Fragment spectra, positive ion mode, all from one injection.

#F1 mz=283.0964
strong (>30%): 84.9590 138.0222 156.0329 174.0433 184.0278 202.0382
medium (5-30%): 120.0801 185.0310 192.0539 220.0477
Probably not a sample metabolite as such: calcium adduct ion, CaC11H19N2O4+. Estimated probability 0.78. It comes off at 76 s.

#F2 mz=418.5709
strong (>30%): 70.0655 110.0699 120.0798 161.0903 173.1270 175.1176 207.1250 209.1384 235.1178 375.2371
Fragments with one fitting formula: 161.0903 C6H13N2O3+, 70.0655 C4H8N+. Formula: undetermined. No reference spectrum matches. It comes off at 237 s.

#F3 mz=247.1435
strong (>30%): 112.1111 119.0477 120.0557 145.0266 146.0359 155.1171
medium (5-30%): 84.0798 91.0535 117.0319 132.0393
Candidate ion formulas, none certain: C14H19N2O2+ (68% of fragment height). Assuming C14H19N2O2+: fragment formulas: 155.1171 C8H15N2O+, 145.0266 C9H5O2+, 119.0477 C8H7O+, 117.0319 C8H5O+, 112.1111 C7H14N+, 91.0535 C7H7+, 84.0798 C5H10N+. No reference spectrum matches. It comes off at 216 s.

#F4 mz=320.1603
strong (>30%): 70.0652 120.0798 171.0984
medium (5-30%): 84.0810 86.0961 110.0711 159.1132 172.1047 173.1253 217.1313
[M+H]+ of C16H21N3O4; a weak lead is Pro-Phe-Gly, O=C(O)CNC(=O)C(Cc1ccccc1)NC(=O)C1CCCN1 or something close to it. Estimated probability 0.60. It comes off at 202 s.
Candidates for C16H21N3O4 [M+H]+, with the chance of each: Pro-Phe-Gly, O=C(O)CNC(=O)C(Cc1ccccc1)NC(=O)C1CCCN1 (0.60) | none of these (0.40)
Fragment ions: m/z 70.0652 C4H8N+ | m/z 84.0810 C5H10N+ | m/z 86.0961 C5H12N+ | m/z 110.0711 C5H8N3+ | m/z 120.0798 C8H10N+ | m/z 159.1132 C7H15N2O2+ | m/z 217.1313 C13H17N2O+

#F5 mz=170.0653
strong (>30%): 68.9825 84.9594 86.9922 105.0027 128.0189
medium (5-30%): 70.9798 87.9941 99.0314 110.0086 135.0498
Neutral losses: C3H6 to 128.0189. Formula: undetermined. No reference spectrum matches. It comes off at 13 s.

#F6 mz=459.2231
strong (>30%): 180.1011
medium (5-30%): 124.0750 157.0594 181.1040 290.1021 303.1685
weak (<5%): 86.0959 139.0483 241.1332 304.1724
Candidate ion formulas, none certain: C23H31N4O6+ (97% of fragment height). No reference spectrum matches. It comes off at 249 s.

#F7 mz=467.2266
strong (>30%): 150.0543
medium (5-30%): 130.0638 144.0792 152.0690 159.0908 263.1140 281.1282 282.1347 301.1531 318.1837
Tentative composition C25H31N4O5+. Estimated probability 0.62. It comes off at 252 s.
Fragment ions: m/z 130.0638 C9H8N+ | m/z 144.0792 C10H10N+ | m/z 150.0543 C8H8NO2+ | m/z 152.0690 C8H10NO2+ | m/z 159.0908 C10H11N2+ | m/z 263.1140 C12H15N4O3+ | m/z 281.1282 C17H17N2O2+ | m/z 301.1531 C17H21N2O3+ | m/z 318.1837 C22H24NO+

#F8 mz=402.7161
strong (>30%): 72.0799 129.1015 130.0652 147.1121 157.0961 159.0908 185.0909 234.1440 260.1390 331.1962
Fragments with one fitting formula: 130.0652 C9H8N+, 72.0799 C4H10N+. Formula: undetermined. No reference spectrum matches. It comes off at 198 s.

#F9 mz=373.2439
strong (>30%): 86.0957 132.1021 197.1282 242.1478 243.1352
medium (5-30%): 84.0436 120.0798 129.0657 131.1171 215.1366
[M+H]+ of C17H32N4O5; a weak lead is Gln-Leu-Ile, CCC(C)C(NC(=O)C(CC(C)C)NC(=O)C(N)CCC(N)=O)C(=O)O or something close to it. Estimated probability 0.51. It comes off at 218 s.
Fragment ions: m/z 84.0436 C4H6NO+ | m/z 86.0957 C5H12N+ | m/z 120.0798 C8H10N+ | m/z 129.0657 C5H9N2O2+ | m/z 131.1171 C6H15N2O+ | m/z 132.1021 C6H14NO2+ | m/z 197.1282 C10H17N2O2+ | m/z 215.1366 C10H19N2O3+ | m/z 242.1478 C11H20N3O3+

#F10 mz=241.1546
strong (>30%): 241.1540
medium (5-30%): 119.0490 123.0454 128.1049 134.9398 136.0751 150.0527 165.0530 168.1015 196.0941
Composition C12H21N2O3+; not identified further. This scan alone may not settle the call. It comes off at 44 s.

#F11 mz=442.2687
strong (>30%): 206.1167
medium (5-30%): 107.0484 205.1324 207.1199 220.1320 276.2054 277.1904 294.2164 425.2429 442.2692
Ion C25H36N3O4+, likely [M+H]+ of C25H35N3O4; structure open. Likely class: Phenols. Estimated probability 0.88. It comes off at 218 s.
Candidates for C25H35N3O4 [M+H]+, with the chance of each: NCCCCN(CCCNC(=O)CCc1ccc(O)cc1)C(=O)CCc1ccc(O)cc1 (in silico) (0.11) | O=C(CCc1ccc(O)cc1)NCCCCNCCCNC(=O)CCc1ccc(O)cc1 (in silico) (0.05) | none of these (0.84)
Fragment ions: m/z 107.0484 C7H7O+ | m/z 205.1324 C12H17N2O+ | m/z 206.1167 C12H16NO2+ | m/z 220.1320 C13H18NO2+ | m/z 276.2054 C16H26N3O+ | m/z 277.1904 C16H25N2O2+ | m/z 294.2164 C16H28N3O2+ | m/z 425.2429 C25H33N2O4+ (NH3 lost) | m/z 442.2692 precursor

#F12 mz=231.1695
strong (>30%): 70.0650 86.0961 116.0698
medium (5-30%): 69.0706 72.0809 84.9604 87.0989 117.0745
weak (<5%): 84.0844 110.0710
[M+H]+ of C11H22N2O3; a weak lead is H-Ile-Val-OH, CCC(C)C(N)C(=O)NC(C(=O)O)C(C)C or something close to it. Likely class: Carboxylic acids and derivatives. Estimated probability 0.59. It comes off at 180 s.
Candidates for C11H22N2O3 [M+H]+, with the chance of each: H-Ile-Val-OH, CCC(C)C(N)C(=O)NC(C(=O)O)C(C)C (0.11) | Leucylvaline, CC(C)CC(N)C(=O)NC(C(=O)O)C(C)C (0.09) | none of these (0.80)
Fragment ions: m/z 69.0706 C5H9+ | m/z 70.0650 C4H8N+ | m/z 72.0809 C4H10N+ | m/z 86.0961 C5H12N+ | m/z 116.0698 C5H10NO2+

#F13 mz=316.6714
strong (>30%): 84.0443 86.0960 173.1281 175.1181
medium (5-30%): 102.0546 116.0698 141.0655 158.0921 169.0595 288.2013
Fragments with one fitting formula: 116.0698 C5H10NO2+, 102.0546 C4H8NO2+, 86.0960 C5H12N+, 84.0443 C4H6NO+. Formula: undetermined. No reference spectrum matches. It comes off at 177 s.

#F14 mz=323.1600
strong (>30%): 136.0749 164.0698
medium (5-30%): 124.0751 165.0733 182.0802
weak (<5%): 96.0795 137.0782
Tentative composition C16H23N2O5+. Estimated probability 0.51. It comes off at 226 s.
Fragment ions: m/z 124.0751 C7H10NO+ | m/z 136.0749 C8H10NO+ | m/z 164.0698 C9H10NO2+ | m/z 182.0802 C9H12NO3+

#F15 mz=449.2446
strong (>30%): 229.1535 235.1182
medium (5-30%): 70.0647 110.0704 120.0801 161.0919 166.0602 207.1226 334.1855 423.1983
Probably not a sample metabolite as such: magnesium adduct ion, MgC17H37N4O8+. Estimated probability 0.81. It comes off at 241 s.

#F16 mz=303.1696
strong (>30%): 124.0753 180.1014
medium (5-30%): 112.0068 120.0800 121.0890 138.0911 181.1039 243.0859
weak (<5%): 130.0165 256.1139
Tentative composition C17H23N2O3+. Estimated probability 0.53. It comes off at 245 s.
Fragment ions: m/z 120.0800 C8H10N+ | m/z 124.0753 C7H10NO+ | m/z 138.0911 C8H12NO+ | m/z 180.1014 C10H14NO2+

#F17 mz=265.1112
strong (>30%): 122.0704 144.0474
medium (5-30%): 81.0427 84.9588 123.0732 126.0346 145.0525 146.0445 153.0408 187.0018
Composition C12H17N4OS+; not identified further. Likely class: Diazines. This scan alone may not settle the call. Estimated probability 0.94. It comes off at 21 s.
Fragment ions: m/z 122.0704 C6H8N3+ | m/z 144.0474 C6H10NOS+

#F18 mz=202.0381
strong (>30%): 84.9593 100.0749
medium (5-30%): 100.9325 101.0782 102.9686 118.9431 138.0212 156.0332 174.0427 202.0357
Reads as inorganic or metal-containing ion. This scan alone may not settle the call. Estimated probability 0.75. It comes off at 87 s.

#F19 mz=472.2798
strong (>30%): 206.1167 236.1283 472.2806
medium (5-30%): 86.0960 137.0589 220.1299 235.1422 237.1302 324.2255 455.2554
Ion C26H38N3O5+, likely [M+H]+ of C26H37N3O5; structure open. Likely class: Phenols. Estimated probability 0.89. It comes off at 222 s.
Candidates for C26H37N3O5 [M+H]+, with the chance of each: COc1cc(CCC(=O)NCCCN(CCCCN)C(=O)CCc2ccc(O)cc2)ccc1O (in silico) (0.12) | COc1cc(CCC(=O)N(CCCCN)CCCNC(=O)CCc2ccc(O)cc2)ccc1O (in silico) (0.05) | none of these (0.83)
Fragment ions: m/z 86.0960 C5H12N+ | m/z 137.0589 C8H9O2+ | m/z 206.1167 C12H16NO2+ | m/z 235.1422 C13H19N2O2+ | m/z 236.1283 C13H18NO3+ | m/z 324.2255 C17H30N3O3+ | m/z 455.2554 C26H35N2O5+ (NH3 lost) | m/z 472.2806 precursor

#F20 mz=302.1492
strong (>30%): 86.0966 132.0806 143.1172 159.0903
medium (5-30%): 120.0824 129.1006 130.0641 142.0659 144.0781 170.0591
[M+H]+ of C16H19N3O3; probably trp-pro, NC(Cc1c[nH]c2ccccc12)C(=O)N1CCCC1C(=O)O or a near isomer. Likely class: Carboxylic acids and derivatives. Estimated probability 0.76. It comes off at 213 s.
Candidates for C16H19N3O3 [M+H]+, with the chance of each: trp-pro, NC(Cc1c[nH]c2ccccc12)C(=O)N1CCCC1C(=O)O (0.76) | none of these (0.24)
Fragment ions: m/z 86.0966 C5H12N+ | m/z 129.1006 C6H13N2O+ | m/z 130.0641 C9H8N+ | m/z 132.0806 C9H10N+ | m/z 142.0659 C10H8N+ | m/z 143.1172 C7H15N2O+ | m/z 159.0903 C10H11N2+ | m/z 170.0591 C11H8NO+

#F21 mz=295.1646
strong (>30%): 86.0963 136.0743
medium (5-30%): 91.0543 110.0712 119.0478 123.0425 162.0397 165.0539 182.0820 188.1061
[M+H]+ of C15H22N2O4; probably H-Leu-Tyr-OH, CC(C)CC(N)C(=O)NC(Cc1ccc(O)cc1)C(=O)O or a near isomer. Likely class: Carboxylic acids and derivatives. Estimated probability 0.71. It comes off at 198 s.
Candidates for C15H22N2O4 [M+H]+, with the chance of each: H-Leu-Tyr-OH, CC(C)CC(N)C(=O)NC(Cc1ccc(O)cc1)C(=O)O (0.17) | Ile-Tyr, CCC(C)C(N)C(=O)NC(Cc1ccc(O)cc1)C(=O)O (0.04) | 2-(6-aminohexanoylamino)-3-(4-hydroxyphenyl)propanoic acid, NCCCCCC(=O)NC(Cc1ccc(O)cc1)C(=O)O (0.03) | none of these (0.76)
Fragment ions: m/z 86.0963 C5H12N+ | m/z 91.0543 C7H7+ | m/z 119.0478 C8H7O+ | m/z 123.0425 C7H7O2+ | m/z 136.0743 C8H10NO+ | m/z 165.0539 C9H9O3+ | m/z 182.0820 C9H12NO3+ | m/z 188.1061 C12H14NO+

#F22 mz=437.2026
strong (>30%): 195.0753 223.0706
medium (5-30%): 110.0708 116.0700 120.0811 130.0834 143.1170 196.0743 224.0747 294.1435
Tentative composition C20H29N4O7+. Estimated probability 0.58. It comes off at 201 s.
Fragment ions: m/z 110.0708 C5H8N3+ | m/z 116.0700 C5H10NO2+ | m/z 120.0811 C8H10N+ | m/z 143.1170 C7H15N2O+ | m/z 195.0753 C9H11N2O3+ | m/z 196.0743 C13H10NO+ | m/z 223.0706 C10H11N2O4+ | m/z 294.1435 C14H20N3O4+

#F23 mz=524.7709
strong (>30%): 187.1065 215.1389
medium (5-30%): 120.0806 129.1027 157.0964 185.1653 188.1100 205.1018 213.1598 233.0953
Fragments with one fitting formula: 129.1027 C6H13N2O+, 120.0806 C8H10N+. Formula: undetermined. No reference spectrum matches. It comes off at 236 s.

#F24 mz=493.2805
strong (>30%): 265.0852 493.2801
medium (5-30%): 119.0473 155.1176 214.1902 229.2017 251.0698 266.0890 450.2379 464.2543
[M+H]+ of C28H36N4O4; a weak lead is O=C1C2c3cc(ccc3OC2c2ccc(O)cc2)C2CC(O)=NCCCN1CCCCNCCCN2 or something close to it. Estimated probability 0.51. It comes off at 215 s.
Candidates for C28H36N4O4 [M+H]+, with the chance of each: O=C1C2c3cc(ccc3OC2c2ccc(O)cc2)C2CC(O)=NCCCN1CCCCNCCCN2 (0.35) | O=C1CC2NCCCNCCCCN(CCCN1)C(=O)C=Cc1ccc(O)c(c1)Oc1ccc2cc1 (0.12) | O=C1CC2NCCCNCCCCN(CCCN1)C(=O)C1c3c(cccc32)OC1c1ccc(O)cc1 (0.11) | O=C1CC2NCCCCNCCCN(CCCN1)C(=O)C1c3cc2ccc3OC1c1ccc(O)cc1 (0.06) | none of these (0.36)
Fragment ions: m/z 155.1176 C8H15N2O+ | m/z 214.1902 C11H24N3O+ | m/z 229.2017 C11H25N4O+ | m/z 251.0698 C16H11O3+ | m/z 265.0852 C17H13O3+ | m/z 450.2379 C26H32N3O4+ (C2H5N lost) | m/z 464.2543 C27H34N3O4+ (CH3N lost) | m/z 493.2801 precursor

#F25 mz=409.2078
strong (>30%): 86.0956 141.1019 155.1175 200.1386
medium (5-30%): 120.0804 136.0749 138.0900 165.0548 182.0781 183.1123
[M+H]+ of C19H28N4O6; a weak lead is Asn-Leu-Tyr, CC(C)CC(NC(=O)C(N)CC(N)=O)C(=O)NC(Cc1ccc(O)cc1)C(=O)O or something close to it. Likely class: Polypeptides. Estimated probability 0.52. It comes off at 202 s.
Candidates for C19H28N4O6 [M+H]+, with the chance of each: Asn-Leu-Tyr, CC(C)CC(NC(=O)C(N)CC(N)=O)C(=O)NC(Cc1ccc(O)cc1)C(=O)O (0.42) | Asn-Ile-Tyr, CCC(C)C(NC(=O)C(N)CC(N)=O)C(=O)NC(Cc1ccc(O)cc1)C(=O)O (0.10) | none of these (0.48)
Fragment ions: m/z 86.0956 C5H12N+ | m/z 120.0804 C8H10N+ | m/z 136.0749 C8H10NO+ | m/z 138.0900 C8H12NO+ | m/z 141.1019 C7H13N2O+ | m/z 155.1175 C8H15N2O+ | m/z 165.0548 C9H9O3+ | m/z 183.1123 C9H15N2O2+ | m/z 200.1386 C9H18N3O2+

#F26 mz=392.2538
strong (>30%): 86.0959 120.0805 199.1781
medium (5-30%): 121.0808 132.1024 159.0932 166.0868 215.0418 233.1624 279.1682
[M+H]+ of C21H33N3O4; a weak lead is Leu-Ile-Phe, CCC(C)C(NC(=O)C(N)CC(C)C)C(=O)NC(Cc1ccccc1)C(=O)O or something close to it. Likely class: Polypeptides. Estimated probability 0.52. It comes off at 247 s.
Candidates for C21H33N3O4 [M+H]+, with the chance of each: Leu-Leu-Phe, CC(C)CC(N)C(=O)NC(CC(C)C)C(=O)NC(Cc1ccccc1)C(=O)O (0.14) | Ile-Leu-Phe, CCC(C)C(N)C(=O)NC(CC(C)C)C(=O)NC(Cc1ccccc1)C(=O)O (0.05) | Ile-Ile-Phe, CCC(C)C(N)C(=O)NC(C(=O)NC(Cc1ccccc1)C(=O)O)C(C)CC (0.04) | Leu-Ile-Phe, CCC(C)C(NC(=O)C(N)CC(C)C)C(=O)NC(Cc1ccccc1)C(=O)O (0.03) | none of these (0.74)
Fragment ions: m/z 86.0959 C5H12N+ | m/z 120.0805 C8H10N+ | m/z 132.1024 C6H14NO2+ | m/z 166.0868 C9H12NO2+ | m/z 199.1781 C11H23N2O+ | m/z 233.1624 C14H21N2O+ | m/z 279.1682 C15H23N2O3+

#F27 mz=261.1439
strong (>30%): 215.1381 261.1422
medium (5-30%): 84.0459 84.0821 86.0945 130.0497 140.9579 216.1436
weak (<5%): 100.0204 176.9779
Ion C11H21N2O5+, likely [M+H]+ of C11H20N2O5; structure open. Likely class: Carboxylic acids and derivatives. This scan alone may not settle the call. Estimated probability 0.87. It comes off at 38 s.
Fragment ions: m/z 130.0497 C5H8NO3+ | m/z 215.1381 C10H19N2O3+ (CH2O2 lost) | m/z 261.1422 precursor

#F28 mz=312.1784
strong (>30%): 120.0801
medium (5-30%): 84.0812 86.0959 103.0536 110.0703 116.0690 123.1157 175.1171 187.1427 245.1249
Fragments with one fitting formula: 116.0690 C5H10NO2+, 86.0959 C5H12N+, 84.0812 C5H10N+. Formula: undetermined. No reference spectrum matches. It comes off at 200 s.

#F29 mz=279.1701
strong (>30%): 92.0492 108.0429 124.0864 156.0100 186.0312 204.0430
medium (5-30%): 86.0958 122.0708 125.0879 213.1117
[M+H]+ of C15H22N2O3; a weak lead is H-Leu-Phe-OH, CC(C)CC(N)C(=O)NC(Cc1ccccc1)C(=O)O or something close to it. Likely class: Carboxylic acids and derivatives. Estimated probability 0.56. It comes off at 215 s.
Candidates for C15H22N2O3 [M+H]+, with the chance of each: H-Leu-Phe-OH, CC(C)CC(N)C(=O)NC(Cc1ccccc1)C(=O)O (0.43) | H-Ile-Phe, CCC(C)C(N)C(=O)NC(Cc1ccccc1)C(=O)O (0.08) | none of these (0.49)
Fragment ions: m/z 86.0958 C5H12N+ | m/z 92.0492 C6H6N+ | m/z 108.0429 C6H6NO+

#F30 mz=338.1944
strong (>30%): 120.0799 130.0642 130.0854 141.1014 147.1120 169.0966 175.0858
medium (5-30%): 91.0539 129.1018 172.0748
Fragments with one fitting formula: 91.0539 C7H7+. Formula: undetermined. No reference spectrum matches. It comes off at 203 s.

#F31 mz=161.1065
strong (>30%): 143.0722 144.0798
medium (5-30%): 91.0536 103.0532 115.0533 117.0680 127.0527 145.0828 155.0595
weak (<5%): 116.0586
[M+H]+ of C10H12N2, probably Tryptamine, NCCc1c[nH]c2ccccc12. Likely class: Indoles and derivatives. Estimated probability 0.83. It comes off at 181 s.
Candidates for C10H12N2 [M+H]+, with the chance of each: Tryptamine, NCCc1c[nH]c2ccccc12 (0.83) | none of these (0.17)
Fragment ions: m/z 91.0536 C7H7+ (C3H6N2 lost) | m/z 103.0532 C8H7+ (C2H6N2 lost) | m/z 115.0533 C9H7+ (CH6N2 lost) | m/z 117.0680 C9H9+ (CH4N2 lost) | m/z 144.0798 C10H10N+ (NH3 lost)

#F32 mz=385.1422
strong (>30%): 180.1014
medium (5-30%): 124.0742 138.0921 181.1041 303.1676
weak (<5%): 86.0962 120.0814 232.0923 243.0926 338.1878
Fragments with one fitting formula: 138.0921 C8H12NO+. Candidate ion formulas, none certain: C17H25N2O6S+ (83% of fragment height). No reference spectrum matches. It comes off at 246 s.

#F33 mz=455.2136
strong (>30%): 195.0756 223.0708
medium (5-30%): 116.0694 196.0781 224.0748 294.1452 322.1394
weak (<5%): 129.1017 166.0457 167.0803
Tentative composition C20H31N4O8+. This ion alone may not settle the call. Estimated probability 0.59. It comes off at 188 s.
Fragment ions: m/z 116.0694 C5H10NO2+ | m/z 195.0756 C9H11N2O3+ | m/z 223.0708 C10H11N2O4+ | m/z 322.1394 C15H20N3O5+

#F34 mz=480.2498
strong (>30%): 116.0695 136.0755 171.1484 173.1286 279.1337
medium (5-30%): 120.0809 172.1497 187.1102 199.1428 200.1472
Fragments with one fitting formula: 120.0809 C8H10N+, 116.0695 C5H10NO2+. Formula: undetermined. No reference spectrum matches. It comes off at 208 s.

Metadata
Organism or sample type: Acinonyx jubatus
Mass spectrometer: maXis
Treatment: diet change to new meat diet
Method: C18 positive ESI maXis
Material: feces
Health: healthy
Time: DAY 1
Data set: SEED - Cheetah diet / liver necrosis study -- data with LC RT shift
